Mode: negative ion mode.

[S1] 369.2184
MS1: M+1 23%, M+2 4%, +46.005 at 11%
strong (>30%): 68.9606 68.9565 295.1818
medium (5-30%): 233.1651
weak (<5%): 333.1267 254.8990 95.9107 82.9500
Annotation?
Tentative composition C22H29N2O3-. This scan alone may not settle the call. Some main peaks are unassigned, so the spectrum may be mixed. RT = 673 s CE 21.5.

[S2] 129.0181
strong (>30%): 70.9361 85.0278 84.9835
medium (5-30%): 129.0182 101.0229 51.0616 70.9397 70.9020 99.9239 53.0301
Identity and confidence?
Likely inorganic or metal-containing ion. (p = 0.80) The spectrum may be mixed. RT = 673 s CE 21.5.

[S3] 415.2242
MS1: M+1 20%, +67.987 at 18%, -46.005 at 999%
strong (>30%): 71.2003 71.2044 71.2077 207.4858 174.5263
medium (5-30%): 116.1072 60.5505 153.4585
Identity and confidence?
Tentative composition C23H31N2O5-. This ion alone may not settle the call. Some main peaks are unassigned, so the spectrum may be mixed. RT = 671 s CE 21.5.

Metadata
Sample origin: Solanum lycopersicum
Acquired on: Thermo Q Exactive Plus Orbitrap
Run details: method: C30 reversed phase, negative mode; strain: Moneymaker; extract: isopropanol/chloroform/methanol lipid extraction; treatment: hypoxia (48 h waterlogging); material: roots; chromatography: Reversed phase; Thermo Accucore C30 (150 x 2.1mm,2.6um)
Project: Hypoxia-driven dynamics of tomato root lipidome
